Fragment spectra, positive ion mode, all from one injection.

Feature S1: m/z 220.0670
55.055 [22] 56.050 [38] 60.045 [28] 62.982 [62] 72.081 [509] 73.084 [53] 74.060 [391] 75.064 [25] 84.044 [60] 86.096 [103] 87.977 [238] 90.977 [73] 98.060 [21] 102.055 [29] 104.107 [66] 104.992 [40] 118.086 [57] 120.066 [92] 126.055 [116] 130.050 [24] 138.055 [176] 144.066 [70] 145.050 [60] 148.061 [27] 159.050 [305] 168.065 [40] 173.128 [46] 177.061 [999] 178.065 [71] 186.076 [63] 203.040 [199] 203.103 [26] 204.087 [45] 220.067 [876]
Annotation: Precursor loses NH3 to 203.040, HNCO to 177.061. Elutes at 20 s.

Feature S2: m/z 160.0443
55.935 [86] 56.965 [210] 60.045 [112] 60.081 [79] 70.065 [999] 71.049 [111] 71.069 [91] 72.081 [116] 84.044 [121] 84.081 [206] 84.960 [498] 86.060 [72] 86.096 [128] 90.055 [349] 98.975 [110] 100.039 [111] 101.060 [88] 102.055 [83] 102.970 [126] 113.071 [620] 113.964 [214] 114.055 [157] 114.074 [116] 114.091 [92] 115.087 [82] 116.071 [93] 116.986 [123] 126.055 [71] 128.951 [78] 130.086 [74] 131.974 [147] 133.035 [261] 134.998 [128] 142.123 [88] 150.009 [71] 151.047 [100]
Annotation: Precursor loses HCN to 133.035. By mass alone: 114.055 C5H8NO2+, 102.055 C4H8NO2+, 100.039 C4H6NO2+, 90.055 C3H8NO2+, 86.060 C4H8NO+, 84.081 C5H10N+, 84.044 C4H6NO+, 72.081 C4H10N+, 70.065 C4H8N+, 60.045 C2H6NO+. Elutes at 50 s.

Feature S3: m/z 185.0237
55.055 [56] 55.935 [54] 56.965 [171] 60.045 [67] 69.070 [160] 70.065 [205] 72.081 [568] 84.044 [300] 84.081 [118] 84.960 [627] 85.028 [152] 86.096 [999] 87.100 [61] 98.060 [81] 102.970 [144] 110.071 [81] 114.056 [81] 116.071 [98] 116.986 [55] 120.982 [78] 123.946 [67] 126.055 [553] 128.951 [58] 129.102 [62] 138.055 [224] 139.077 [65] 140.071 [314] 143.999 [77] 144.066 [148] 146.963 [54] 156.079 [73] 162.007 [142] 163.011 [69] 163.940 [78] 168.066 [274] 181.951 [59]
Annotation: By mass alone: 60.045 C2H6NO+. Elutes at 55 s.

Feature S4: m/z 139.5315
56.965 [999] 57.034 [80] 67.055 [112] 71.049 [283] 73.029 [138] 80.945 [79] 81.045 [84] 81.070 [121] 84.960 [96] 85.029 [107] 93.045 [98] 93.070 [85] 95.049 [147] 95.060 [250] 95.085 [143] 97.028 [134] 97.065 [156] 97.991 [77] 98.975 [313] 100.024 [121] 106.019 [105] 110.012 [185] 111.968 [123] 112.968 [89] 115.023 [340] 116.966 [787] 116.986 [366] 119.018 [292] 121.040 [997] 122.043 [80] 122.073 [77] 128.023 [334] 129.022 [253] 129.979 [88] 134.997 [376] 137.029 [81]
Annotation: No annotation. Elutes at 58 s.

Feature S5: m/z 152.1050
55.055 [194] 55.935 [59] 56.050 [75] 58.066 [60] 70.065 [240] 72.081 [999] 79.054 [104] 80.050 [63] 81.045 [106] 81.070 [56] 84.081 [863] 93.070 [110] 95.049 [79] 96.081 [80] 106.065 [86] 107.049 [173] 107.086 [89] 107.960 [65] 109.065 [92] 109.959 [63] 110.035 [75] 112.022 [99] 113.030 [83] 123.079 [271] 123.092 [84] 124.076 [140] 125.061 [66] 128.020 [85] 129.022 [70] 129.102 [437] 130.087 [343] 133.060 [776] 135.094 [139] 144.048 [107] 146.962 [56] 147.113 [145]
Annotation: By mass alone: 123.092 C7H11N2+, 106.065 C7H8N+, 96.081 C6H10N+, 84.081 C5H10N+, 81.045 C4H5N2+, 80.050 C5H6N+, 72.081 C4H10N+, 70.065 C4H8N+, 58.066 C3H8N+, 56.050 C3H6N+, 55.055 C4H7+. Elutes at 71 s.

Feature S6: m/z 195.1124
55.055 [129][C4H7+] 56.050 [128][C3H6N+] 58.066 [70][C3H8N+] 60.045 [140][C2H6NO+] 60.056 [75] 61.011 [54] 70.065 [345][C4H8N+] 72.081 [999][C4H10N+] 73.085 [42] 74.060 [94][C3H8NO+] 84.044 [88][C4H6NO+] 84.081 [472][C5H10N+] 86.096 [189][C5H12N+] 88.039 [104][C3H6NO2+] 104.053 [78] 105.071 [39] 107.050 [46] 112.087 [68] 116.071 [113][C5H10NO2+ loss of C5H5N] 120.081 [248][C8H10N+ loss of C2H5NO2] 125.072 [40] 127.087 [73][C6H11N2O+ loss of C4H4O] 129.102 [334][C6H13N2O+ loss of C4H2O] 130.087 [233][C6H12NO2+ loss of C4H3N] 135.044 [197][C8H7O2+ loss of C2H8N2] 136.076 [163][C8H10NO+ loss of C2H5NO] 137.060 [97][C8H9O2+ loss of C2H6N2] 138.057 [52] 147.113 [153] 150.093 [45] 151.076 [56][C9H11O2+ loss of CH4N2] 152.072 [45] 158.093 [67] 159.115 [78] 175.119 [324] 179.073 [39]
Annotation: C10H15N2O2+; most likely C10H14N2O2 as [M+H]+. No structure assigned. Elutes at 80 s.

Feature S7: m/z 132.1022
69.070 [46][C5H9+ loss of CH5NO2] 74.024 [21] 81.045 [59] 86.096 [999][C5H12N+ loss of CH2O2] 87.100 [61] 112.022 [106] 113.030 [72] 123.079 [212] 132.102 [28][C6H14NO2+ (precursor)]
Annotation: Tentatively Leucine, CC(C)CC(N)C(=O)O or a related isomer (C6H13NO2, [M+H]+). Likely class: Carboxylic acids and derivatives. Elutes at 84 s.
Structure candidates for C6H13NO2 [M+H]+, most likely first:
Leucine, CC(C)CC(N)C(=O)O, p=0.58
Isoleucine, CCC(C)C(N)C(=O)O, p=0.08
other, p=0.34

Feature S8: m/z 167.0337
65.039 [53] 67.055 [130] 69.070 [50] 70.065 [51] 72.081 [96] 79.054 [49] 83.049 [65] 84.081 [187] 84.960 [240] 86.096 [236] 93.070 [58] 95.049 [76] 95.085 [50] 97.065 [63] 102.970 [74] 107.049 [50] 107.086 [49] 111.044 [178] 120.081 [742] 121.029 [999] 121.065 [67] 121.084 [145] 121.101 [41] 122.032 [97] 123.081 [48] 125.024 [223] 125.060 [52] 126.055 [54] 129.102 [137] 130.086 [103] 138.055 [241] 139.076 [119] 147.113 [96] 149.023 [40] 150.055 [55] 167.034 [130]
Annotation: Precursor loses C2H2O to 125.024, CH2O2 to 121.029. By mass alone: 67.055 C5H7+, 65.039 C5H5+. Elutes at 89 s.

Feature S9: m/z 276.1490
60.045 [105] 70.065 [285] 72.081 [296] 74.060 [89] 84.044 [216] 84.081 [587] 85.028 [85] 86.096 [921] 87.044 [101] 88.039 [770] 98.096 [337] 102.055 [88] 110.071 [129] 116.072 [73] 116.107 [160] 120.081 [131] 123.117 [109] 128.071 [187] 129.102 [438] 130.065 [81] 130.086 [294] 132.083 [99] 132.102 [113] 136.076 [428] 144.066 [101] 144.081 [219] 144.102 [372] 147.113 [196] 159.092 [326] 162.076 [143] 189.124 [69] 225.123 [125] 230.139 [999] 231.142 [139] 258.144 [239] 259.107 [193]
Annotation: By mass alone: 159.092 C10H11N2+, 144.081 C10H10N+, 130.065 C9H8N+, 123.117 C9H15+, 120.081 C8H10N+, 102.055 C4H8NO2+, 98.096 C6H12N+, 88.039 C3H6NO2+, 87.044 C4H7O2+, 86.096 C5H12N+, 85.028 C4H5O2+, 84.081 C5H10N+, 84.044 C4H6NO+, 74.060 C3H8NO+, 72.081 C4H10N+, 70.065 C4H8N+, 60.045 C2H6NO+. Elutes at 89 s.

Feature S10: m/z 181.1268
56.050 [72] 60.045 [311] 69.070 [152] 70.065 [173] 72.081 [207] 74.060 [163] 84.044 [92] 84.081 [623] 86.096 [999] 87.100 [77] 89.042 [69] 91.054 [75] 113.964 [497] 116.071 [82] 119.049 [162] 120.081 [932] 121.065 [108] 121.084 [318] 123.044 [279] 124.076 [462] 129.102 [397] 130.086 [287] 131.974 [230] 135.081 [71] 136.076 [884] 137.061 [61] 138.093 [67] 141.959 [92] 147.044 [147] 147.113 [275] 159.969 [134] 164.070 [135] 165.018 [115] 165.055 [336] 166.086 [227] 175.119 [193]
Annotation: Not annotated. Elutes at 91 s.

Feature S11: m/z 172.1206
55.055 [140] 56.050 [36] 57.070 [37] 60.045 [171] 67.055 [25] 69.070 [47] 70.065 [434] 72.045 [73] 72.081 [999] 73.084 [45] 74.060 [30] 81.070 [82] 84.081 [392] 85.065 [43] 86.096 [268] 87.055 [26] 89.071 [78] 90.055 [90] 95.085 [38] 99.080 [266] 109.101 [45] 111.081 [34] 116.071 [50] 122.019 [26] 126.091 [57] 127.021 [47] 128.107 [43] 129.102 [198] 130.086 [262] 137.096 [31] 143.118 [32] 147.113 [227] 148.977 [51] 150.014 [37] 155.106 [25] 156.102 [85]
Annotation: By mass alone: 89.071 C3H9N2O+. Elutes at 97 s.

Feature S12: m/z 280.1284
55.055 [65][C4H7+] 56.050 [87][C3H6N+] 60.045 [95][C2H6NO+] 69.070 [82][C5H9+] 70.065 [753][C4H8N+] 72.081 [680][C4H10N+] 74.060 [173][C3H8NO+] 84.044 [245][C4H6NO+] 84.081 [447][C5H10N+] 85.029 [61][C4H5O2+] 86.096 [788][C5H12N+] 87.055 [104][C3H7N2O+] 88.039 [77][C3H6NO2+] 102.055 [108][C4H8NO2+] 109.101 [124][C8H13+] 110.071 [157][C5H8N3+] 116.071 [99][C5H10NO2+] 120.081 [999][C8H10N+] 121.084 [81] 126.022 [76] 129.102 [312][C6H13N2O+] 130.086 [221][C6H12NO2+] 136.076 [262][C8H10NO+] 147.092 [122][C9H11N2+] 147.115 [175] 156.076 [61][C6H10N3O2+] 160.079 [81] 166.086 [72][C9H12NO2+] 173.129 [86] 175.087 [79][C10H11N2O+] 177.102 [579][C10H13N2O+] 178.106 [72] 200.071 [144][C12H10NO2+ loss of CH8N2O2] 205.101 [63] 246.076 [86] 264.130 [67]
Annotation: Tentatively asparaginyl-phenylalanine, NC(=O)CC(N)C(=O)NC(Cc1ccccc1)C(=O)O or a related isomer (C13H17N3O4, [M+H]+). Likely class: Carboxylic acids and derivatives. Elutes at 100 s.
Structure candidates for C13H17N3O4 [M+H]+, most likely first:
asparaginyl-phenylalanine, NC(=O)CC(N)C(=O)NC(Cc1ccccc1)C(=O)O, p=0.67
other, p=0.33

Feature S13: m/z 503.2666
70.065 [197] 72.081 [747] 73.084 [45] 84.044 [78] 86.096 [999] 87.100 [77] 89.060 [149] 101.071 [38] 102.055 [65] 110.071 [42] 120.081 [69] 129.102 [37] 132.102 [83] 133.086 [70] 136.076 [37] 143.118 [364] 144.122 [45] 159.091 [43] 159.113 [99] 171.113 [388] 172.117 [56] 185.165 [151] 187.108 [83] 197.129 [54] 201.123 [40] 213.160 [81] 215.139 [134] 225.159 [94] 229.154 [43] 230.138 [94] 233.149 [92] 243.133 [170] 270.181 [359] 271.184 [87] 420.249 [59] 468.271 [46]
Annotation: By mass alone: 120.081 C8H10N+, 102.055 C4H8NO2+, 89.060 C4H9O2+, 86.096 C5H12N+, 84.044 C4H6NO+, 72.081 C4H10N+, 70.065 C4H8N+. Elutes at 143 s.

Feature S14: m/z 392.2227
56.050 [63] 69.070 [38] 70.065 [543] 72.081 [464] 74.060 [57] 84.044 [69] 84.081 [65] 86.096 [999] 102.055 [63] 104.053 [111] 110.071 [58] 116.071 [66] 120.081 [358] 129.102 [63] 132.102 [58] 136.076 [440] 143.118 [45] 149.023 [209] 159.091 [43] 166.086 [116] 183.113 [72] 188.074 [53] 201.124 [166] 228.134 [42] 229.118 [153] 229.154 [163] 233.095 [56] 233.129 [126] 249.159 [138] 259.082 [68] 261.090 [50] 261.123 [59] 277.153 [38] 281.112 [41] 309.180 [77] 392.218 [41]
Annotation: By mass alone: 120.081 C8H10N+, 116.071 C5H10NO2+, 102.055 C4H8NO2+, 86.096 C5H12N+, 84.081 C5H10N+, 84.044 C4H6NO+, 74.060 C3H8NO+, 72.081 C4H10N+, 70.065 C4H8N+, 56.050 C3H6N+. Elutes at 144 s.

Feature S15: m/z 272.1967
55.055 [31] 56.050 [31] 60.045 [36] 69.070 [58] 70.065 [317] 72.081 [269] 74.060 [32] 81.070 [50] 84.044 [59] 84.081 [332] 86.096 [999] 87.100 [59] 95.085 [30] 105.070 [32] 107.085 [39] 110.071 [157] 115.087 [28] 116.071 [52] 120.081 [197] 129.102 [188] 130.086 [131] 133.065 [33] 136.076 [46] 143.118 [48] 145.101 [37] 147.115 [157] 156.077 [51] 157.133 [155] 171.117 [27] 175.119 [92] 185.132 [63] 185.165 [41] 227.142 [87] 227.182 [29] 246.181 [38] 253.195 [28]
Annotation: By mass alone: 120.081 C8H10N+, 116.071 C5H10NO2+, 86.096 C5H12N+, 84.081 C5H10N+, 84.044 C4H6NO+, 72.081 C4H10N+, 70.065 C4H8N+, 69.070 C5H9+. Tentative formulas, best first: C13H26N3O3+ 0.20. Elutes at 145 s.

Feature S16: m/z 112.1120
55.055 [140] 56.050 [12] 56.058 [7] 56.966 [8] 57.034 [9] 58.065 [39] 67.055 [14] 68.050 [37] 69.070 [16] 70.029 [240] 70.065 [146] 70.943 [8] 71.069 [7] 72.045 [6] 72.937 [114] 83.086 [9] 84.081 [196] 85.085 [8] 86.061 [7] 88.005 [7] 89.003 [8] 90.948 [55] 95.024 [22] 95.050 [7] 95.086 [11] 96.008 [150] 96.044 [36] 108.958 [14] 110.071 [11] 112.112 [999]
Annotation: Tentative composition C7H14N+. This ion alone may not settle the call. Elutes at 146 s.

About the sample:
Sample origin: Mus musculus
MS platform: Q-Exactive
Preparation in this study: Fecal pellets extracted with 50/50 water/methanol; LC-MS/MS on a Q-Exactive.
Sample: medium: high-fat diet; treatment: room air control; cage: 3; genotype: LDLR knockout; extract: 50/50 water/methanol; time: collection 13; dose: 8 weeks; setting: On counter; latitude and longitude as deposited: 32.84 N, 117.26 W; material: feces
Project: Mouse Fecal Metabolites
